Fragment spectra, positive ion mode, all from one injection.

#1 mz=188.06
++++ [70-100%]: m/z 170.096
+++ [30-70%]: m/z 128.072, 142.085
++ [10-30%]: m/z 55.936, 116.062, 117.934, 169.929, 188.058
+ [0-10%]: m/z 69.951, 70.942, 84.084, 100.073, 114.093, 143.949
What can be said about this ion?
Reads as inorganic or metal-containing ion. This scan alone may not settle the call. Confidence 0.78. The spectrum may be mixed. It comes off at 78 s.

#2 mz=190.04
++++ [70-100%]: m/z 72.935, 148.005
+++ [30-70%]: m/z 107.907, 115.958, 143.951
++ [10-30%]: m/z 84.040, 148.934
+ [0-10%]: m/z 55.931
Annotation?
Reads as inorganic or metal-containing ion. This scan alone may not settle the call. Confidence 0.78. The spectrum may be mixed. It comes off at 78 s.

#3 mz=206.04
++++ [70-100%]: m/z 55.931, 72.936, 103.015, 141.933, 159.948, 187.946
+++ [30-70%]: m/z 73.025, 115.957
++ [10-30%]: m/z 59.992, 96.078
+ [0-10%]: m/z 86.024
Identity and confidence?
Reads as inorganic or metal-containing ion. Confidence 0.80. The spectrum may be mixed. It comes off at 78 s.

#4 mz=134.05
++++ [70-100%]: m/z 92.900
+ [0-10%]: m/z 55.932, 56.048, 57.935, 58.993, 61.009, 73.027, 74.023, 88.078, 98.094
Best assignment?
Reads as inorganic or metal-containing ion. Confidence 0.80. It comes off at 78 s.

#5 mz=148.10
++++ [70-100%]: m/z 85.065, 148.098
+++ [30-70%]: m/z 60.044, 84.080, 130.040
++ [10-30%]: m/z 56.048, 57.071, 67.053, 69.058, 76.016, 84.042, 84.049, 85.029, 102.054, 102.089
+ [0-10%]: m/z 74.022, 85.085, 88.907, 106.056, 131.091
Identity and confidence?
Reads as inorganic or metal-containing ion. This scan alone may not settle the call. Confidence 0.78. It comes off at 79 s.

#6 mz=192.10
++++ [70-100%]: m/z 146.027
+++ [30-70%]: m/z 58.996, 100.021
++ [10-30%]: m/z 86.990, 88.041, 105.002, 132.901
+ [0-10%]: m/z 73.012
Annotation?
Reads as inorganic or metal-containing ion. This scan alone may not settle the call. Confidence 0.78. It comes off at 79 s.

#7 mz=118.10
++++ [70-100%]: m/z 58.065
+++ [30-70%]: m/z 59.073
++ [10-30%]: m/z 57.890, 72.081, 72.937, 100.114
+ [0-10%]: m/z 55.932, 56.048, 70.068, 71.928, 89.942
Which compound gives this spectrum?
No confident formula. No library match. It comes off at 79 s.

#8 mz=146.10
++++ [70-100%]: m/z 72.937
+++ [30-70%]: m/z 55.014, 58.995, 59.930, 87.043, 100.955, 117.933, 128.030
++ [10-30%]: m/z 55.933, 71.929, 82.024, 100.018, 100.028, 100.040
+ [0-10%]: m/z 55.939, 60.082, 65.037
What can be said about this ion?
Reads as inorganic or metal-containing ion. This scan alone may not settle the call. Confidence 0.78. It comes off at 79 s.

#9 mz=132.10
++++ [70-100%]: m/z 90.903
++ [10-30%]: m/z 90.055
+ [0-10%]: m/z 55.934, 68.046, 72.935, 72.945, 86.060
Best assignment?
Low-mass fragments fit 86.060 C4H8NO+. No confident formula. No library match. It comes off at 79 s.

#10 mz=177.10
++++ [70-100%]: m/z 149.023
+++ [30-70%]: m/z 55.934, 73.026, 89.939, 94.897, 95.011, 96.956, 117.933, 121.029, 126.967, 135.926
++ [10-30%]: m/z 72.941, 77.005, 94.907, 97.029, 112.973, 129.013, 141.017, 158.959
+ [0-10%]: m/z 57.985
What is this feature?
Reads as inorganic or metal-containing ion. This scan alone may not settle the call. Confidence 0.78. It comes off at 79 s.

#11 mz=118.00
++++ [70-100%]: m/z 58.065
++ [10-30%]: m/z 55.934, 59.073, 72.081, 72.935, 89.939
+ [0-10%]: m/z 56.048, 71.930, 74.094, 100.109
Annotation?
Reads as inorganic or metal-containing ion. Confidence 0.80. It comes off at 79 s.

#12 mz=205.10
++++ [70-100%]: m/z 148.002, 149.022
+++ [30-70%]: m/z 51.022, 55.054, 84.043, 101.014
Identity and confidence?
Reads as inorganic or metal-containing ion. This scan alone may not settle the call. Confidence 0.78. It comes off at 79 s.

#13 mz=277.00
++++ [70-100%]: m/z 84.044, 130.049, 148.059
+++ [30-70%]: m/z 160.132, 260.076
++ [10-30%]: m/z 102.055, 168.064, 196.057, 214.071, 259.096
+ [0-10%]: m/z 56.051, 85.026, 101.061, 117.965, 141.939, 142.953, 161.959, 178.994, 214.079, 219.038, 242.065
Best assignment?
Reads as inorganic or metal-containing ion. This scan alone may not settle the call. Confidence 0.78. It comes off at 79 s.

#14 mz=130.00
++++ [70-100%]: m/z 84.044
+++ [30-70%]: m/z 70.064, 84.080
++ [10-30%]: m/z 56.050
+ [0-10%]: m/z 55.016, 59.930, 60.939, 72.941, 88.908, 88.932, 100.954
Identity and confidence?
Reads as inorganic or metal-containing ion. This scan alone may not settle the call. Confidence 0.78. It comes off at 80 s.

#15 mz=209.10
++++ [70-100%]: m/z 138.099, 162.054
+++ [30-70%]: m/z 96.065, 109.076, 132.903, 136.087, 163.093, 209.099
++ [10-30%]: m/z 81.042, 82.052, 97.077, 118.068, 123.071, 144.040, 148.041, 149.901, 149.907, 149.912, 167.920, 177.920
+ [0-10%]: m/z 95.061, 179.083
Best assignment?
Reads as inorganic or metal-containing ion. This scan alone may not settle the call. Confidence 0.78. The spectrum may be mixed. It comes off at 80 s.

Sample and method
Species: Mus musculus
MS platform: ABI Sciex 5600 TripleTOF
Material: serum
Treatment: none (chow diet)
Genotype: wild type
Sample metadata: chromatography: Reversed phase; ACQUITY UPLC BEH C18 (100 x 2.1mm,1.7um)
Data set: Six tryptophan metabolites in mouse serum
